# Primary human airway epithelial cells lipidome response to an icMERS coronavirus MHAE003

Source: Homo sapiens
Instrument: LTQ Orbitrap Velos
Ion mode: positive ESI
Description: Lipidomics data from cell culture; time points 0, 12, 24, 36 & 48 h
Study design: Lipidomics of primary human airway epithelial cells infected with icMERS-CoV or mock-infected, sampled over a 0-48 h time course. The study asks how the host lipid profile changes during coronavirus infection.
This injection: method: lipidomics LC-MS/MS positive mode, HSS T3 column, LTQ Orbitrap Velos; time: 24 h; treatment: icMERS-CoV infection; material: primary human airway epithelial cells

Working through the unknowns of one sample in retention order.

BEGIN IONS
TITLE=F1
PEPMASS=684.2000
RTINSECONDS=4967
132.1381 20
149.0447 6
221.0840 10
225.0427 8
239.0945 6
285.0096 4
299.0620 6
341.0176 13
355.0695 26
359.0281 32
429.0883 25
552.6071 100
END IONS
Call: Likely siloxane background ion. Estimated probability 0.95.

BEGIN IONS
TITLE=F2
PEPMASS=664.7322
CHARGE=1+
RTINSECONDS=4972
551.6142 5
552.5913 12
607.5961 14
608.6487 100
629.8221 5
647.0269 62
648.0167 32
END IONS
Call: Likely inorganic or metal-containing ion. A better scan would help confirm this. Estimated probability 0.75.

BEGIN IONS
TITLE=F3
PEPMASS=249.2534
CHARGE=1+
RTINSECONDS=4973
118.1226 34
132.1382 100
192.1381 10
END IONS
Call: Small ions: 132.1382 C7H18NO+, 118.1226 C6H16NO+.

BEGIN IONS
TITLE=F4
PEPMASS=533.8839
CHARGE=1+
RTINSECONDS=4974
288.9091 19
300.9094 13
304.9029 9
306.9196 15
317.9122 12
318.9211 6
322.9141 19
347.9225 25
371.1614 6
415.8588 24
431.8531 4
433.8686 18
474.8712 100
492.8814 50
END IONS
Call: Likely inorganic or metal-containing ion. Estimated probability 0.80.

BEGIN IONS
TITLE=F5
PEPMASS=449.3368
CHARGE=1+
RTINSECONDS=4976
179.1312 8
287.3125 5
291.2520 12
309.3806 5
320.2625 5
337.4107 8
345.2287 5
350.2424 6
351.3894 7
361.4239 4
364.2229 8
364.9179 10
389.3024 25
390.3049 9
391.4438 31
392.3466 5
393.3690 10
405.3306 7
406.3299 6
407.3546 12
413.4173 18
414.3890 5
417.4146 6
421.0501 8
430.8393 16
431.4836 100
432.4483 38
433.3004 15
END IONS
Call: Ion formula probably C26H45N2O4+. A better scan would help confirm this.

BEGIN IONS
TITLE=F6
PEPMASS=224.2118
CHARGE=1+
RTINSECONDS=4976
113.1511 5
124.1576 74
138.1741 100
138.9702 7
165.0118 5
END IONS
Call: Composition C13H26N3+; not identified further. A better scan would help confirm this. Much of the strong signal is not assigned to this ion.

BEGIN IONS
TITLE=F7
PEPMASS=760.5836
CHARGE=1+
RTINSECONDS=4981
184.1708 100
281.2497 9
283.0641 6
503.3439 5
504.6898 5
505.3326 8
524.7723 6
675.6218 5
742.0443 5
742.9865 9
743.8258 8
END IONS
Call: Ion formula probably C42H83NO8P+.

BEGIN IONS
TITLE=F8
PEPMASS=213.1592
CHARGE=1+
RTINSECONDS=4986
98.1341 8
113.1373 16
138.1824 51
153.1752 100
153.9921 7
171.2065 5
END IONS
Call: Ion formula probably C11H21N2O2+. Much of the strong signal is not assigned to this ion.

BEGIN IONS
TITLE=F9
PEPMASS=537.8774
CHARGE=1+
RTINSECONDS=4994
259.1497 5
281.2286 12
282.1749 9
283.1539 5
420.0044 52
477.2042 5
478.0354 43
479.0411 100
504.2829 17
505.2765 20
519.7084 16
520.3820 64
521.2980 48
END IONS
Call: Likely inorganic or metal-containing ion. A better scan would help confirm this. Estimated probability 0.78.

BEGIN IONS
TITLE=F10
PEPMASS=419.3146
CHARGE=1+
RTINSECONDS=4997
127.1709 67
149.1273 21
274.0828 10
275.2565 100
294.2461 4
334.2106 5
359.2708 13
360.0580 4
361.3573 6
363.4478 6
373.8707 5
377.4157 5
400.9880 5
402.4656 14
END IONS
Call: Ion formula probably C26H43O4+. A better scan would help confirm this.

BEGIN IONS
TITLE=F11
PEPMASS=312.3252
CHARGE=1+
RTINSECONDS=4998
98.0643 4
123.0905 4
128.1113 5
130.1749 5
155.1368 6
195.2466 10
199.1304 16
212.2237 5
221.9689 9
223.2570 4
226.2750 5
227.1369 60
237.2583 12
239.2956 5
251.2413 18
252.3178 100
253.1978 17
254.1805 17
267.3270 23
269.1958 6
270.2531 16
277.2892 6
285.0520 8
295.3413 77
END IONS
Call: Ion formula probably C20H42NO+. Much of the strong signal is not assigned to this ion.

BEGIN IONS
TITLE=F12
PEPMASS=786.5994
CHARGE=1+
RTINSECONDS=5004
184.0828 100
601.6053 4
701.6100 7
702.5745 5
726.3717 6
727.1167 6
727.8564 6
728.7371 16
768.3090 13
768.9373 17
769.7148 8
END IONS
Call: Ion formula probably C44H85NO8P+.

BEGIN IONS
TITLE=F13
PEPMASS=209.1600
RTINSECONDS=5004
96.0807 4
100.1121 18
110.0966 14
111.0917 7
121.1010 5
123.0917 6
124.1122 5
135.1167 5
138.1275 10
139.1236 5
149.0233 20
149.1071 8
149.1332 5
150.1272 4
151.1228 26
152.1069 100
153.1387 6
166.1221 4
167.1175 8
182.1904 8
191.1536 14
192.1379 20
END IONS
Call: Unassigned.

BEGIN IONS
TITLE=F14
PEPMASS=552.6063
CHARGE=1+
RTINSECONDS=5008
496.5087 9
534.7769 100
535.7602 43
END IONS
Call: Ion formula probably C37H78NO+.

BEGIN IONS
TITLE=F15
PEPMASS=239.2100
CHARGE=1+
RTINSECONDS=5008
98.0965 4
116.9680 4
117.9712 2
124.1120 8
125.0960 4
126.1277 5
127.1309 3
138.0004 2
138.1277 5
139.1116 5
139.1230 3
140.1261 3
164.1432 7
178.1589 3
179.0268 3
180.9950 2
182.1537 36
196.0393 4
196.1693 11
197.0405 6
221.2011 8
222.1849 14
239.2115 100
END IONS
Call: C14H27N2O+; most likely C14H26N2O as [M+H]+. No structure assigned. Estimated probability 0.71.
Peak assignments: 98.0965 = C6H12N+; 124.1120 = C8H14N+; 125.0960 = C8H13O+; 126.1277 = C8H16N+; 138.1277 = C9H16N+; 139.1116 = C9H15O+; 139.1230 = C8H15N2+; 164.1432 = C11H18N+ (loss of C3H9NO); 178.1589 = C12H20N+ (loss of C2H7NO); 182.1537 = C11H20NO+ (loss of C3H7N); 196.1693 = C12H22NO+ (loss of C2H5N); 221.2011 = C14H25N2+ (loss of H2O); 222.1849 = C14H24NO+ (loss of NH3); 239.2115 = C14H27N2O+ (precursor)

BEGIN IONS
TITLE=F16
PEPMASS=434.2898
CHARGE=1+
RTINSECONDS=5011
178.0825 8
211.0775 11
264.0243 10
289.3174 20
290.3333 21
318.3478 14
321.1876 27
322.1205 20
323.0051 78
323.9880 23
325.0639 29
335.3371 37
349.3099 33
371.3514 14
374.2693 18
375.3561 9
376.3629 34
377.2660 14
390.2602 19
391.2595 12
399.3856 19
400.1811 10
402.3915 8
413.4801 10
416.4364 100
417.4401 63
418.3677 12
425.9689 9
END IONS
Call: Ion formula probably C25H40NO5+. Much of the strong signal is not assigned to this ion.

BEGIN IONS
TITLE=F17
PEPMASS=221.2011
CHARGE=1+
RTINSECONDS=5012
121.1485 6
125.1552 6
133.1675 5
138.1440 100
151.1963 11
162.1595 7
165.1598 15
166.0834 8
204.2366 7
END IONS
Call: Ion formula probably C14H25N2+. This ion alone may not settle the call.

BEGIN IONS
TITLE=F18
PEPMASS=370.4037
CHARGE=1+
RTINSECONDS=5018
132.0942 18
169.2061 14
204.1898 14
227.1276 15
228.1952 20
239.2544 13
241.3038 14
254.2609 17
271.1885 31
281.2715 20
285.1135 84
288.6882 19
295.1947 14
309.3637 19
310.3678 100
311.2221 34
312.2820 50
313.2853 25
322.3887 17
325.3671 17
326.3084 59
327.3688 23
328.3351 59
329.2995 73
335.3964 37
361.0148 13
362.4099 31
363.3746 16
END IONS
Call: Composition C24H52NO+; not identified further. A better scan would help confirm this. Much of the strong signal is not assigned to this ion.

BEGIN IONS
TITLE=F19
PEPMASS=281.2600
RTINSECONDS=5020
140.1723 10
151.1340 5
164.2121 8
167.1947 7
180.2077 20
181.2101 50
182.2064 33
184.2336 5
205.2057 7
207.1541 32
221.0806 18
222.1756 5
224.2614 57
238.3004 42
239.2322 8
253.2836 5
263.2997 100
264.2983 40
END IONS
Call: Ion formula probably C17H33N2O+. A better scan would help confirm this. Much of the strong signal is not assigned to this ion.
